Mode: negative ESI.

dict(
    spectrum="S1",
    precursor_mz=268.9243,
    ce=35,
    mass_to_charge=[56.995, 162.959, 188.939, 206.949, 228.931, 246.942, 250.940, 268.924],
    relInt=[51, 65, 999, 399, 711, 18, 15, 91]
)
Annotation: Likely inorganic or metal-containing ion. (p = 0.80). It comes off at 1439 s.

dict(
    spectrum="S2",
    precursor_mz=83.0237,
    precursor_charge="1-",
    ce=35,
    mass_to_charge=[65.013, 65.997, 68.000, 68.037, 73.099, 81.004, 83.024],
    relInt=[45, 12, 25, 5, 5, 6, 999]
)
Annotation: Precursor loses NH3 to 65.997, H2O to 65.013. It comes off at 1435 s.

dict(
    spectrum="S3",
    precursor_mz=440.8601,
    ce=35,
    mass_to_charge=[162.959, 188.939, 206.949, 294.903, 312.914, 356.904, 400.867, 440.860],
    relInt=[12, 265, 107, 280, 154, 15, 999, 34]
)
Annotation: Likely inorganic or metal-containing ion. (p = 0.80). It comes off at 1443 s.

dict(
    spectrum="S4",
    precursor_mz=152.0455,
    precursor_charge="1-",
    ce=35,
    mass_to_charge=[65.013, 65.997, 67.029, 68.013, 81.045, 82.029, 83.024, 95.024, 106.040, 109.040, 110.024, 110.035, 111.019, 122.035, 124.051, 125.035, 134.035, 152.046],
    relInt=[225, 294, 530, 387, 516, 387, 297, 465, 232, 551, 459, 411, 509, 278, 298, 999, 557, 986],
    ion=["C3HN2-", "C3NO-", "C3H3N2-", "C3H2NO-", "C4H5N2-", "C4H4NO-", "C3H3N2O-", "C4H3N2O-", "C5H4N3-", "C5H5N2O-", "C5H4NO2-", "C4H4N3O-", "C4H3N2O2-", "C5H4N3O-", "C5H6N3O-", "C5H5N2O2-", "C6H4N3O-", "C6H6N3O2- precursor"]
)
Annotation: Best ion formula, uncertain: C6H6N3O2-. (p = 0.77). It comes off at 1443 s.

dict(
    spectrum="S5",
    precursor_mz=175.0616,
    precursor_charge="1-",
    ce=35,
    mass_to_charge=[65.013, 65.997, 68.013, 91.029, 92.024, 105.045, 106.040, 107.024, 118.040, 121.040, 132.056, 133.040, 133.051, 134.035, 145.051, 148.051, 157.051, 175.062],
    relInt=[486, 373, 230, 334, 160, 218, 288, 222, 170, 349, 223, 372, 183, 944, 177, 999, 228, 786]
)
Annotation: Precursor loses HCN to 148.051, CH2O to 145.051, C2H2O to 133.051, HNCO to 132.056. Candidate ion formulas, none certain: C8H7N4O-, score 0.77. Top candidate: [M-H]- of C8H8N4O. Under C8H7N4O-: assigned ions: 157.051 C8H5N4-, 148.051 C7H6N3O-, 145.051 C7H5N4-, 134.035 C6H4N3O-, 133.051 C6H5N4-, 133.040 C7H5N2O-, 132.056 C7H6N3-, 121.040 C6H5N2O-, 118.040 C6H4N3-, 107.024 C5H3N2O-, 106.040 C5H4N3-, 105.045 C6H5N2-, 92.024 C4H2N3-, 91.029 C5H3N2-, 68.013 C3H2NO-, 65.997 C3NO-, 65.013 C3HN2-. It comes off at 1436 s.

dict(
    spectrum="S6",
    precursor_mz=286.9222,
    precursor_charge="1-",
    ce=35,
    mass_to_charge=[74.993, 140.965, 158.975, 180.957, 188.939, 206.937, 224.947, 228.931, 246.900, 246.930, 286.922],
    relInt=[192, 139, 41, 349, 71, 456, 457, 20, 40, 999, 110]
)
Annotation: Likely inorganic or metal-containing ion. (p = 0.80). It comes off at 1442 s.

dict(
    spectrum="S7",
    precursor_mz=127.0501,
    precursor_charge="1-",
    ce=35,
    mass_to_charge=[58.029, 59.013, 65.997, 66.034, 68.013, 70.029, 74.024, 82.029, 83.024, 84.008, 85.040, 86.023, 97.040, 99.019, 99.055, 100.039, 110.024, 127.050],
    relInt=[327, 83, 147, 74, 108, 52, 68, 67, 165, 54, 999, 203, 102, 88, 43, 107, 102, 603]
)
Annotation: Precursor loses NH3 to 110.024, HCN to 100.039, CH2O to 97.040, C2H2O to 85.040. Small ions: 110.024 C5H4NO2-, 100.039 C4H6NO2-, 99.019 C3H3N2O2-, 97.040 C4H5N2O-, 86.023 C3H4NO2-, 85.040 C3H5N2O-, 84.008 C3H2NO2-, 83.024 C3H3N2O-, 82.029 C4H4NO-, 74.024 C2H4NO2-, 70.029 C3H4NO-, 68.013 C3H2NO-, 66.034 C4H4N-, 59.013 C2H3O2-, 58.029 C2H4NO-. It comes off at 1434 s.

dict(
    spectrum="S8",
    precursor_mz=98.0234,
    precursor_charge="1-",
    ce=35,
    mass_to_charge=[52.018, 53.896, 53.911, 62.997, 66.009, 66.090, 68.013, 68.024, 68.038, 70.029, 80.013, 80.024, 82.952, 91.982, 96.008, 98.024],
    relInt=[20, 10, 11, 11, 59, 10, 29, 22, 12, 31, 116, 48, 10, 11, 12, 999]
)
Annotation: Precursor loses H2O to 80.013, CO to 70.029, CH2O to 68.013, CH2O2 to 52.018. Small ions: 96.008 C4H2NO2-, 80.013 C4H2NO-, 70.029 C3H4NO-, 68.024 C2H2N3-, 68.013 C3H2NO-. It comes off at 1433 s.

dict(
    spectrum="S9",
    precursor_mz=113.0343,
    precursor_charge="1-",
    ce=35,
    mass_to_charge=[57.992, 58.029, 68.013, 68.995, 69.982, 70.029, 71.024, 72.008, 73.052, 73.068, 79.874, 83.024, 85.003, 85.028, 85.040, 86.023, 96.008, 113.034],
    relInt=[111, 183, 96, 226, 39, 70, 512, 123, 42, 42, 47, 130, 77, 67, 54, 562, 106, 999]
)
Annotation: Precursor loses NH3 to 96.008, HCN to 86.023, CH2O to 83.024, C2H2O to 71.024. Small ions: 96.008 C4H2NO2-, 86.023 C3H4NO2-, 85.040 C3H5N2O-, 85.028 C4H5O2-, 83.024 C3H3N2O-, 72.008 C2H2NO2-, 71.024 C2H3N2O-, 70.029 C3H4NO-, 68.013 C3H2NO-, 58.029 C2H4NO-. It comes off at 1435 s.

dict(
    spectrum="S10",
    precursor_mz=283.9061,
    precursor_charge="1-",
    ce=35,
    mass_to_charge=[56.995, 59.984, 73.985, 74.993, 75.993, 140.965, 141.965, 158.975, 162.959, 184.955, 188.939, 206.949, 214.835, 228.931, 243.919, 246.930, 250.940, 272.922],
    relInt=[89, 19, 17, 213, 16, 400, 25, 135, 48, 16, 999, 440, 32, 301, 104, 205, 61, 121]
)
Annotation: Likely inorganic or metal-containing ion. (p = 0.80). It comes off at 1434 s.

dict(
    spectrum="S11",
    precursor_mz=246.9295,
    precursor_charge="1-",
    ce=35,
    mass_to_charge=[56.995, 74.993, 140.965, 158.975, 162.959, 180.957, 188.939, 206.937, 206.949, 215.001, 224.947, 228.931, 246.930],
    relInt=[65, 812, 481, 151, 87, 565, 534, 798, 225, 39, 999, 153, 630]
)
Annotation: Likely inorganic or metal-containing ion. (p = 0.80). It comes off at 1439 s.

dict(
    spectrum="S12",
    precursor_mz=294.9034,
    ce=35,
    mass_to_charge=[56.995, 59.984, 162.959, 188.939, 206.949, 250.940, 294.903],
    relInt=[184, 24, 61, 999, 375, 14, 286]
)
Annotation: Likely inorganic or metal-containing ion. (p = 0.80). It comes off at 1440 s.

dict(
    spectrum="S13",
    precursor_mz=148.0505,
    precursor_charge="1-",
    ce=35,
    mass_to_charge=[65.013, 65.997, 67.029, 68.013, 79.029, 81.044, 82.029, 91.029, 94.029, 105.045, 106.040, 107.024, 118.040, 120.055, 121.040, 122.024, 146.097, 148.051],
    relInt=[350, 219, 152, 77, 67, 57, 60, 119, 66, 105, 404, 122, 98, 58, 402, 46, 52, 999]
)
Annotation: Precursor loses HCN to 121.040, CH2O to 118.040, C2H2O to 106.040, HNCO to 105.045. Small ions: 120.055 C6H6N3-, 118.040 C6H4N3-, 106.040 C5H4N3-, 105.045 C6H5N2-, 91.029 C5H3N2-, 81.044 C4H5N2-, 79.029 C4H3N2-, 68.013 C3H2NO-, 67.029 C3H3N2-. It comes off at 1436 s.

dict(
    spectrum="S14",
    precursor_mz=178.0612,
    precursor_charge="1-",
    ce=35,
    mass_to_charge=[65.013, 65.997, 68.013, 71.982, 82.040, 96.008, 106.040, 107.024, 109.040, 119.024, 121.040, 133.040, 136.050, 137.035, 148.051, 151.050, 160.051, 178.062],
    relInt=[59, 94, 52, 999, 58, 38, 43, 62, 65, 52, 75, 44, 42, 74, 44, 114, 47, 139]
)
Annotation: Best ion formula, uncertain: C8H8N3O2-. This scan alone may not settle the call. Much of the strong signal is not assigned to this ion. The spectrum may be mixed. It comes off at 1436 s.

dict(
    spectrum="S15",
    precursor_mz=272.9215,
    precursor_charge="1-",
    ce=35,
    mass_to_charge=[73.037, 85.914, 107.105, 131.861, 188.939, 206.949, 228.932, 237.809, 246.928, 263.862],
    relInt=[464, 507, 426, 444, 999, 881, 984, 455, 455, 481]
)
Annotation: Likely inorganic or metal-containing ion. (p = 0.65). It comes off at 1431 s.

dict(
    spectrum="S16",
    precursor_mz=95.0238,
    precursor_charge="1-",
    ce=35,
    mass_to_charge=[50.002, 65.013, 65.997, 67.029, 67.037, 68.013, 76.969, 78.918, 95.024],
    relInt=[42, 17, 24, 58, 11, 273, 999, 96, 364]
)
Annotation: Precursor loses HCN to 68.013. Small ions: 68.013 C3H2NO-, 67.029 C3H3N2-. It comes off at 1433 s.

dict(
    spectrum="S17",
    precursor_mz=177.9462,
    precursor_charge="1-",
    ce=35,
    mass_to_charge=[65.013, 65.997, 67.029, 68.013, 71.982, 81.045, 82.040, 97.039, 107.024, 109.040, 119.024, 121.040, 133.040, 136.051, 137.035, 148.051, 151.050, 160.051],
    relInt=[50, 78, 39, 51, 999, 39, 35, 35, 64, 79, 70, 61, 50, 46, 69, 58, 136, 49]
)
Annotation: No annotation. It comes off at 1432 s.

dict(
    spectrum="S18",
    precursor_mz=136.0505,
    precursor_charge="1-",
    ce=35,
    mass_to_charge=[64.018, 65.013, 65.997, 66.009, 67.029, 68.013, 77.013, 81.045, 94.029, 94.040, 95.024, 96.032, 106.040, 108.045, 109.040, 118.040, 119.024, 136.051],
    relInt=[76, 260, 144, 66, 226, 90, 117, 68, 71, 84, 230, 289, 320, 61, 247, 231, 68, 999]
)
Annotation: Precursor loses H2O to 118.040, HCN to 109.040, CH2O to 106.040, C2H2O to 94.040. Small ions: 118.040 C6H4N3-, 109.040 C5H5N2O-, 108.045 C6H6NO-, 106.040 C5H4N3-, 95.024 C4H3N2O-, 94.040 C4H4N3-, 94.029 C5H4NO-, 81.045 C4H5N2-, 68.013 C3H2NO-, 67.029 C3H3N2-, 64.018 C4H2N-. It comes off at 1438 s.

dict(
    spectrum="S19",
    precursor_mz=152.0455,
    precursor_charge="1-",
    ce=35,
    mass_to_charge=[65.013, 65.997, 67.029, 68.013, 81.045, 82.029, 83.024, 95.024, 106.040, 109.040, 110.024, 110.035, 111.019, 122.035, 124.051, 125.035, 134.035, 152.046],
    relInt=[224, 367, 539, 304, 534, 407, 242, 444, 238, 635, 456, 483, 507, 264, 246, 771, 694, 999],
    ion=["C3HN2-", "C3NO-", "C3H3N2-", "C3H2NO-", "C4H5N2-", "C4H4NO-", "C3H3N2O-", "C4H3N2O-", "C5H4N3-", "C5H5N2O-", "C5H4NO2-", "C4H4N3O-", "C4H3N2O2-", "C5H4N3O-", "C5H6N3O-", "C5H5N2O2-", "C6H4N3O-", "C6H6N3O2- precursor"]
)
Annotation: Best ion formula, uncertain: C6H6N3O2-. (p = 0.77). It comes off at 1431 s.

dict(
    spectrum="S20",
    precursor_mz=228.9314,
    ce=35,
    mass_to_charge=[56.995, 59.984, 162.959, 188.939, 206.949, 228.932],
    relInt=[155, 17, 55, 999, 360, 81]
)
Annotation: Likely inorganic or metal-containing ion. (p = 0.80). It comes off at 1438 s.

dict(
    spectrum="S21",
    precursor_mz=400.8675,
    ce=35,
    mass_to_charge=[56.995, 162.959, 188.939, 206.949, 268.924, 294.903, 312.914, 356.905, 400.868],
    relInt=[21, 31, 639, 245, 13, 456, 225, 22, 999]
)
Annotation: Likely inorganic or metal-containing ion. (p = 0.80). It comes off at 1439 s.

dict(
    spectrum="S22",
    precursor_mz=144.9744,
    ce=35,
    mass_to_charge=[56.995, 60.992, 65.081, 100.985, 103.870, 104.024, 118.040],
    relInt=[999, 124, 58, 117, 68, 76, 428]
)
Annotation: Precursor loses CO2 to 100.985. It comes off at 1440 s.

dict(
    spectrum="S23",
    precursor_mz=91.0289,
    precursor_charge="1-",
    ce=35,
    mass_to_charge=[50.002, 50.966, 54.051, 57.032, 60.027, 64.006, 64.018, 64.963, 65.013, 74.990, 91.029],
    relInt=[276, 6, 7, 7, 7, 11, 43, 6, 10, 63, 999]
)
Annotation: Precursor loses HCN to 64.018. Small ions: 64.018 C4H2N-. It comes off at 1441 s.

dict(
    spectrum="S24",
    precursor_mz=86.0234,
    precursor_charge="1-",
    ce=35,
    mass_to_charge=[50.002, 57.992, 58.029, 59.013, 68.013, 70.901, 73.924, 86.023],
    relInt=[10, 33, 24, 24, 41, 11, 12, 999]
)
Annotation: Precursor loses H2O to 68.013, HCN to 59.013, CO to 58.029, C2H4 to 57.992. Small ions: 68.013 C3H2NO-, 59.013 C2H3O2-, 58.029 C2H4NO-. It comes off at 1432 s.

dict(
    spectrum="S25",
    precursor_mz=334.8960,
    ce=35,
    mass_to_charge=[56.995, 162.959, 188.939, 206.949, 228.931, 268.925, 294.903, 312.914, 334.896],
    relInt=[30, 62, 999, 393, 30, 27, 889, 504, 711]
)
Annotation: Likely inorganic or metal-containing ion. (p = 0.80). It comes off at 1439 s.

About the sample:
Acquired on: Q Exactive
Latitude and longitude as deposited: 48.15 N, 123.01 W
Dose: 90 nM
Treatment: 13C7,15N-labelled homarine
Setting: Puget Sound seawater, 8 m depth, summer
Method: HILIC negative mode DDA
Material: marine particulate matter on filter
Time: 48 hours
Dataset: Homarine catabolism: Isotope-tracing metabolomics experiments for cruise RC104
